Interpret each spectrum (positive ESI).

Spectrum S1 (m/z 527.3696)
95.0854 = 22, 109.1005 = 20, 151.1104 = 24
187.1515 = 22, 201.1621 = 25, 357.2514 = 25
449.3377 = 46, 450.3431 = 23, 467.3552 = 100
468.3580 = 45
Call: Composition C33H51O5+; not identified further. This scan alone may not settle the call. It comes off at 7.8 min.

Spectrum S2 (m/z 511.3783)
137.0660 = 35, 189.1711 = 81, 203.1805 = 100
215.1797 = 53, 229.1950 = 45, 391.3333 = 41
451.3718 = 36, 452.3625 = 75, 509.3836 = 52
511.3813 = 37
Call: Ion formula probably C33H51O4+. Much of the strong signal is not assigned to this ion. It comes off at 7.9 min.

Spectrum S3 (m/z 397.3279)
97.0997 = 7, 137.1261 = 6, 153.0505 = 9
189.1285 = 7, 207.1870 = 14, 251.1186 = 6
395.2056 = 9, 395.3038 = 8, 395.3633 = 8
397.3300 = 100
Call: Composition C22H46NaO4+; not identified further. Another ion of the same compound would help confirm this. It comes off at 7.9 min.

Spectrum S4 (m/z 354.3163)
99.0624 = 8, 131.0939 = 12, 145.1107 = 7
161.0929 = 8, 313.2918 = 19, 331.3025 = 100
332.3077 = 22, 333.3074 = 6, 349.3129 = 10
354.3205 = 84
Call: No annotation. It comes off at 7.7 min.

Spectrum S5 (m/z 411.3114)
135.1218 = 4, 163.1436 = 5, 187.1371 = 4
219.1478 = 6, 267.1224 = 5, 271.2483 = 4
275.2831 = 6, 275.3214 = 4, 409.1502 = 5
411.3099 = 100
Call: Ion formula probably C24H43O5+. This scan alone may not settle the call. It comes off at 7.8 min.

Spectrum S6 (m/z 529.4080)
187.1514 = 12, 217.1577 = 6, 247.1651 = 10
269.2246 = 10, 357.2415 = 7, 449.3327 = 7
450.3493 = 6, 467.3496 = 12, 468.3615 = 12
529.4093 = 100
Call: Composition C28H58NaO7+; not identified further. Another ion of the same compound would help confirm this. It comes off at 7.8 min.

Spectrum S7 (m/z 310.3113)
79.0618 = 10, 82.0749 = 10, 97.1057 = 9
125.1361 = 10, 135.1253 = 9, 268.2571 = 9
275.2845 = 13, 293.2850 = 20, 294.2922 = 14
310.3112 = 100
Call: Ion formula probably C20H40NO+. It comes off at 7.8 min.

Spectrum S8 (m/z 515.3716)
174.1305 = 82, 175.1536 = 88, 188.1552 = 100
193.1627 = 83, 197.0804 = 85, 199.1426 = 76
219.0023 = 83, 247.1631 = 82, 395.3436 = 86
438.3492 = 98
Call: Ion formula probably C32H51O5+. This scan alone may not settle the call. Much of the strong signal is not assigned to this ion. It comes off at 7.8 min.

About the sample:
Sample origin: Homo sapiens
Acquired on: maXis
Study design: Skin swabs from people with psoriasis and healthy volunteers were sampled at several body sites (leg, arm, back, hand) to map skin molecules. The design compares psoriasis with healthy skin and includes swab blanks, buffer blanks and QC mixes.
Preparation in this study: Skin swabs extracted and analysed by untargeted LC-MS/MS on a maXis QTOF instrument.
Clinical group: healthy
Material: skin swab
Data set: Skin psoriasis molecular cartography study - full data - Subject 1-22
